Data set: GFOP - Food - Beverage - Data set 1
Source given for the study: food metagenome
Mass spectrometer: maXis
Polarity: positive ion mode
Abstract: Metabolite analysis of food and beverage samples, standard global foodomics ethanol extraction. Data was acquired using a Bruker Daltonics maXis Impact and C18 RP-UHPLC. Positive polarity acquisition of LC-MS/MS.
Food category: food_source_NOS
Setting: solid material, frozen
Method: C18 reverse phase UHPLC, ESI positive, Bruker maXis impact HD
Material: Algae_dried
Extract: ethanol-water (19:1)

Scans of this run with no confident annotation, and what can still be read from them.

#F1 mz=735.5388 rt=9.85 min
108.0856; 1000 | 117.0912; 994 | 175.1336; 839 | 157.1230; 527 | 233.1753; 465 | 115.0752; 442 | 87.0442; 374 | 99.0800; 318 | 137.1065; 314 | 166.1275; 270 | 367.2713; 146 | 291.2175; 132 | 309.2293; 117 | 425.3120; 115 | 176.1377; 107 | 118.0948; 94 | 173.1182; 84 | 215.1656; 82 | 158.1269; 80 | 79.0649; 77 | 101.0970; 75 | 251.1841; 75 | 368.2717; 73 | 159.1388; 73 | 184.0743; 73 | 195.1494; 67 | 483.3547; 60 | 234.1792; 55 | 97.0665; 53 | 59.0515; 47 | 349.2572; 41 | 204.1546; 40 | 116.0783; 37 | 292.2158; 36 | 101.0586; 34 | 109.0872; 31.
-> Small ions: 157.1230 C9H17O2+, 137.1065 C8H13N2+, 117.0912 C6H13O2+, 87.0442 C4H7O2+. No formula scored well. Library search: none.

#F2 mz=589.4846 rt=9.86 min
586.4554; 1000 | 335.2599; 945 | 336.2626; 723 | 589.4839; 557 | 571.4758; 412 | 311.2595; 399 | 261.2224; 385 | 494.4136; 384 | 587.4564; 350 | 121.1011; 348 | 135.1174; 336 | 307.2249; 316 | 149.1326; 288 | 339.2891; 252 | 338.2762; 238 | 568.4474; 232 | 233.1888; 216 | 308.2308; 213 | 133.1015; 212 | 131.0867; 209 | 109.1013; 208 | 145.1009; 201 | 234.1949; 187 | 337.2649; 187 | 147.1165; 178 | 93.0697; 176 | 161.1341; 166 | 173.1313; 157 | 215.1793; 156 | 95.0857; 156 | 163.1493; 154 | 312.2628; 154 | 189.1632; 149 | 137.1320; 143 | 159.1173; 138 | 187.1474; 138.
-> Best ion formula, uncertain: C37H65O5+.

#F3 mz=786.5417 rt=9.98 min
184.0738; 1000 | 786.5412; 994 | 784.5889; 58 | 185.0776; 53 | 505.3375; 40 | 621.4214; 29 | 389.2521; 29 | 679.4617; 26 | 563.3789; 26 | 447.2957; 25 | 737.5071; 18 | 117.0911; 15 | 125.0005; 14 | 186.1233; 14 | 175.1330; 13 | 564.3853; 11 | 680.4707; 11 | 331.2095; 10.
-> Best ion formula, uncertain: C46H77NO7P+. This ion alone may not settle the call. Confidence 0.63.
Fragment ions: m/z 786.5412 C46H77NO7P+ precursor | m/z 184.0738 C5H15NO4P+

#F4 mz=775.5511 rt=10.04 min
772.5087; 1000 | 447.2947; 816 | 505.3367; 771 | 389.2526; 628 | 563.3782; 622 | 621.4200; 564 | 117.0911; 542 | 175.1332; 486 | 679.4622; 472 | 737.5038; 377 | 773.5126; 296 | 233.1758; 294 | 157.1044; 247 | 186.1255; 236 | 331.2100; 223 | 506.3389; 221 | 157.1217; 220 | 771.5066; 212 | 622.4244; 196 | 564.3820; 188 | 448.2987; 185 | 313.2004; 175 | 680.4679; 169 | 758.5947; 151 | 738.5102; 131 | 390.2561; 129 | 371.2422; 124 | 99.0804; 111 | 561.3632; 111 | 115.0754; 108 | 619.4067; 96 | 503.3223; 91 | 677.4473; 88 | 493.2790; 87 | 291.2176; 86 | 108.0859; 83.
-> Small ions: 117.0911 C6H13O2+. No formula scored well. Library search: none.

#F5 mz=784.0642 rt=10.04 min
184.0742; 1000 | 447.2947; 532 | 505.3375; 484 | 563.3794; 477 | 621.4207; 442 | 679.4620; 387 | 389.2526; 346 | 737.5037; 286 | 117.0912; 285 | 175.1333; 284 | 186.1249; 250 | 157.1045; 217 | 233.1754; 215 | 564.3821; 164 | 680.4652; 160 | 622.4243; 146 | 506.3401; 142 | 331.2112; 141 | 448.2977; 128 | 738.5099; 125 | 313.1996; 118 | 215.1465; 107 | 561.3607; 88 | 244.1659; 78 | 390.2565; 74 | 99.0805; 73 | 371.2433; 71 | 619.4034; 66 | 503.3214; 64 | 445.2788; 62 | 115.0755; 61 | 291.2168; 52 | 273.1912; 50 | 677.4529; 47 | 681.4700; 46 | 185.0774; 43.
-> Small ions: 117.0912 C6H13O2+, 115.0755 C6H11O2+. No formula scored well. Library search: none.

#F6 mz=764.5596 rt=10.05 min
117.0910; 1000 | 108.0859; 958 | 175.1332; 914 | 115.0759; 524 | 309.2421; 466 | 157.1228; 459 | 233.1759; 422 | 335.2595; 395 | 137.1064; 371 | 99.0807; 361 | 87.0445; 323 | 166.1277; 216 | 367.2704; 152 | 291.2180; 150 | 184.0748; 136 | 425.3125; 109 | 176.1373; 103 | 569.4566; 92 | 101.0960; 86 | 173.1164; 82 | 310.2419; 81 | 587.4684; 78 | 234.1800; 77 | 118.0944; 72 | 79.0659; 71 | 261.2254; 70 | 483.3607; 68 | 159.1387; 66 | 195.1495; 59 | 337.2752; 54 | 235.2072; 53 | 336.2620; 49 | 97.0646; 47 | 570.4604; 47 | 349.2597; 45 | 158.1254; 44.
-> Likely formula C44H78NO7P ([M+H]+, ion C44H79NO7P+). A better scan would help confirm this. Confidence 0.77.
Fragment ions: m/z 570.4604 C33H65NO4P+ loss of C11H14O3 | m/z 483.3607 C28H52O4P+ | m/z 309.2421 C19H33O3+ | m/z 233.1759 C15H23NO+• | m/z 184.0748 C12H10NO+ | m/z 173.1164 C9H17O3+ | m/z 159.1387 C9H19O2+ | m/z 157.1228 C9H17O2+ | m/z 117.0910 C6H13O2+ | m/z 115.0759 C6H11O2+ | m/z 101.0960 C6H13O+ | m/z 99.0807 C6H11O+ | m/z 97.0646 C6H9O+ | m/z 87.0445 C4H7O2+

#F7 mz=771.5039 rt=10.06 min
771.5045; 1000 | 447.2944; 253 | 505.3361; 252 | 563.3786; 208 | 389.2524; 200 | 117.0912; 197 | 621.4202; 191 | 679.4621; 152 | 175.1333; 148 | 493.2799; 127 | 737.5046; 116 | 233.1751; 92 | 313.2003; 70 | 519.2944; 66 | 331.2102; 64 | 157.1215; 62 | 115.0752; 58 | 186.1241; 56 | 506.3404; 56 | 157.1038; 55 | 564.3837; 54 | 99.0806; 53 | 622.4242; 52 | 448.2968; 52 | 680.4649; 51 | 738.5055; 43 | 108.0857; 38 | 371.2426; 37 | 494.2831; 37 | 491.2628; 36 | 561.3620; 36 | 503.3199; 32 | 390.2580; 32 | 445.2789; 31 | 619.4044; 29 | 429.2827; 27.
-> Small ions: 117.0912 C6H13O2+, 99.0806 C6H11O+. No formula scored well. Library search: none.

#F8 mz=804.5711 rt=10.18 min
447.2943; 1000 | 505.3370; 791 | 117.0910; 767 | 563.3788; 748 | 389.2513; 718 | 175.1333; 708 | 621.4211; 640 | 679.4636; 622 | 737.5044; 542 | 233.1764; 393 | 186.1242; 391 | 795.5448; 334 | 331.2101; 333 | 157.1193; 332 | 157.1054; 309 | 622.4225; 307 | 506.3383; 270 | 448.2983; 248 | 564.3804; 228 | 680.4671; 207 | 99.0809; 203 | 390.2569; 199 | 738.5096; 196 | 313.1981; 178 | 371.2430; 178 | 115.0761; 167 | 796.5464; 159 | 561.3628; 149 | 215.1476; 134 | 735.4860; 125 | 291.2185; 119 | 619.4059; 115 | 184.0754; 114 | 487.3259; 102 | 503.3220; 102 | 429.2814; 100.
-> Small ions: 115.0761 C6H11O2+, 99.0809 C6H11O+. No formula scored well. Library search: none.

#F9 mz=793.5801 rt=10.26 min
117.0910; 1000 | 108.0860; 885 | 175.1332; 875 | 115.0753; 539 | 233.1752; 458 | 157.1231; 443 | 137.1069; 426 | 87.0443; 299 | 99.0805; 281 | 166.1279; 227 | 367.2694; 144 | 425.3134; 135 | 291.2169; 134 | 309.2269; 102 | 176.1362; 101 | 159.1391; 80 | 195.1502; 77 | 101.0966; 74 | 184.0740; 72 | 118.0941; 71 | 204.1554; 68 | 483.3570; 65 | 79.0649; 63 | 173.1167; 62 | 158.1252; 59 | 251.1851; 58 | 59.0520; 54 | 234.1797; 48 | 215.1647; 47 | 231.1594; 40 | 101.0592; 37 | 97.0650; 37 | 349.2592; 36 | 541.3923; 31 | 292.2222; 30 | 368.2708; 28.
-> Small ions: 137.1069 C8H13N2+, 101.0966 C6H13O+, 87.0443 C4H7O2+. No formula scored well. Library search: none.

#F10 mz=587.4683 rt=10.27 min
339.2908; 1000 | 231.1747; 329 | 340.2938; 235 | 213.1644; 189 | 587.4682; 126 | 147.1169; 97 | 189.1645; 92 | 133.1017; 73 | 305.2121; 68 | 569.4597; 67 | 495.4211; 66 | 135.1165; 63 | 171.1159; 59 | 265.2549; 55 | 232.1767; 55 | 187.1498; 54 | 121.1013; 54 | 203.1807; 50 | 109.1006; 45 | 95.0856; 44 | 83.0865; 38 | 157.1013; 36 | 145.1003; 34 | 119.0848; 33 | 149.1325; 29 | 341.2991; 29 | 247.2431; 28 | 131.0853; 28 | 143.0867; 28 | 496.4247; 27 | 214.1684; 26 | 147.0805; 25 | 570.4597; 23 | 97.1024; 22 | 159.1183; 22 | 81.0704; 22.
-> Likely formula C37H62O5 ([M+H]+, ion C37H63O5+). Likely class: Glycerolipids. Confidence 0.88.
Fragment ions: m/z 587.4682 C37H63O5+ precursor | m/z 495.4211 C34H55O2+ loss of C3H8O3 | m/z 339.2908 C21H39O3+ | m/z 305.2121 C19H29O3+ | m/z 231.1747 C16H23O+ | m/z 213.1644 C16H21+ | m/z 189.1645 C14H21+ | m/z 171.1159 C13H15+ | m/z 147.1169 C11H15+ | m/z 135.1165 C10H15+ | m/z 133.1017 C10H13+ | m/z 121.1013 C9H13+ | m/z 109.1006 C8H13+ | m/z 95.0856 C7H11+

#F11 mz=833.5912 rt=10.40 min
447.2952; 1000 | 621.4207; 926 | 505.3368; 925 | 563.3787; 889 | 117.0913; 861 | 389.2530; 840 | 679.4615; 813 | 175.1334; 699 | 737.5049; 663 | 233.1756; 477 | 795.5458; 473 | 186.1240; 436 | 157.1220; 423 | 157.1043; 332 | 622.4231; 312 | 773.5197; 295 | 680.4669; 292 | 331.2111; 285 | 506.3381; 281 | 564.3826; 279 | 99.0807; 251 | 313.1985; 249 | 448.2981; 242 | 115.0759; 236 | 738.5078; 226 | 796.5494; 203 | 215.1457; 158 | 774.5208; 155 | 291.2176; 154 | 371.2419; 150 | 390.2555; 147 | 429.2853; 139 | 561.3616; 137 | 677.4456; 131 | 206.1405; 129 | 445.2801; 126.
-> Best ion formula, uncertain: C48H83NO8P+. What was isolated is the M+1 isotope of that ion.

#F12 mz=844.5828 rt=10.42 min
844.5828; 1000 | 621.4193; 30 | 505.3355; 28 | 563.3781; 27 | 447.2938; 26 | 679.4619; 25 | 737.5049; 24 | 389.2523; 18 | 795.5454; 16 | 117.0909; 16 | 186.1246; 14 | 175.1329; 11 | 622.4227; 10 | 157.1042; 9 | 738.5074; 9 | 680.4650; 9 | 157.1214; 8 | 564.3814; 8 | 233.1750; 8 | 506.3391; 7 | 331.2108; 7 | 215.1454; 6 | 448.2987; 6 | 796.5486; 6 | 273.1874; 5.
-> Best ion formula, uncertain: C49H83NO8P+. A better scan would help confirm this.

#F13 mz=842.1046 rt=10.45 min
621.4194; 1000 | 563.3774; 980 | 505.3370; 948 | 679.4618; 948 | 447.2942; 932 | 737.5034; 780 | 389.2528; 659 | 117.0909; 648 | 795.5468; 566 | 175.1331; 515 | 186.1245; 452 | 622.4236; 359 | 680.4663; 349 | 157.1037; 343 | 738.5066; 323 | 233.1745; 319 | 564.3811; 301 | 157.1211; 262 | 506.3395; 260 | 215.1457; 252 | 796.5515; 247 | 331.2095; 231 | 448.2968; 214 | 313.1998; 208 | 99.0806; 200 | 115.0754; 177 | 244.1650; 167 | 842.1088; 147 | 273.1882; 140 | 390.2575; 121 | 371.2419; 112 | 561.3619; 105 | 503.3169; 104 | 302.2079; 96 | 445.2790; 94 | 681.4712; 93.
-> Small ions: 99.0806 C6H11O+. No formula scored well. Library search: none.

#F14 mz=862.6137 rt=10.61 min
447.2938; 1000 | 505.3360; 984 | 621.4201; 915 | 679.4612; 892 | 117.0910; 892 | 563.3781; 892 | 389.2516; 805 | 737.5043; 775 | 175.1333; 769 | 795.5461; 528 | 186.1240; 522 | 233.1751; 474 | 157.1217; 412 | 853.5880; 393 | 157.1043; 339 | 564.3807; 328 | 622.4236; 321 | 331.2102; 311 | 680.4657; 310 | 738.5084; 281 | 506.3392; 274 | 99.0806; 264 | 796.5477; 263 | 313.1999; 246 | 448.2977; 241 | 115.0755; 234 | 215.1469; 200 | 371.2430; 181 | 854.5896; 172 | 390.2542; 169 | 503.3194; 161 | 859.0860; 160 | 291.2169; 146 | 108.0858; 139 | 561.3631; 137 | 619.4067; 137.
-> Small ions: 115.0755 C6H11O2+, 99.0806 C6H11O+. No formula scored well. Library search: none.

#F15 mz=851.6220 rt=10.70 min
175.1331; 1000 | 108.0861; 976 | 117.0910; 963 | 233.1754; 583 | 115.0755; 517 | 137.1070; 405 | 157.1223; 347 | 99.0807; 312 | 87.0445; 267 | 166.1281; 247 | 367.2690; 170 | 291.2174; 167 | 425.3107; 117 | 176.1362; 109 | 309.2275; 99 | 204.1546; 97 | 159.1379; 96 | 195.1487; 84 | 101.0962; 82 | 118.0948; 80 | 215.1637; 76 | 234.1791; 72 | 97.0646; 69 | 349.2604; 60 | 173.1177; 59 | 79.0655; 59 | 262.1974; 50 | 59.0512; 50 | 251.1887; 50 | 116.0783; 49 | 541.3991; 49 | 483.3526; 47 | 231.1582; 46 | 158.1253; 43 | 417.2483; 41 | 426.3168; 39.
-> Small ions: 173.1177 C9H17O3+, 157.1223 C9H17O2+, 137.1070 C8H13N2+, 115.0755 C6H11O2+, 101.0962 C6H13O+, 99.0807 C6H11O+, 87.0445 C4H7O2+. No formula scored well. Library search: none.

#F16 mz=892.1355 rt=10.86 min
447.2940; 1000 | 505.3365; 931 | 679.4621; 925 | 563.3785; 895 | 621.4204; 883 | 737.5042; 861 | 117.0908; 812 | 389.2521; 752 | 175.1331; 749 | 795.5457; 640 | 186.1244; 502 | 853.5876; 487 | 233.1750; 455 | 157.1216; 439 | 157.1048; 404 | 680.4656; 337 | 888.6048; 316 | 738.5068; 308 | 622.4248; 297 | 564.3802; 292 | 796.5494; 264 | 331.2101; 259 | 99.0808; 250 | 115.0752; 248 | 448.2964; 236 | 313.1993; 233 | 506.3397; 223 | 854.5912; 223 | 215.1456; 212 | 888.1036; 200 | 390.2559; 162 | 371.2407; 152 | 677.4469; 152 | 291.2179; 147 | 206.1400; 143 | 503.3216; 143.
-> Small ions: 99.0808 C6H11O+. No formula scored well. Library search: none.
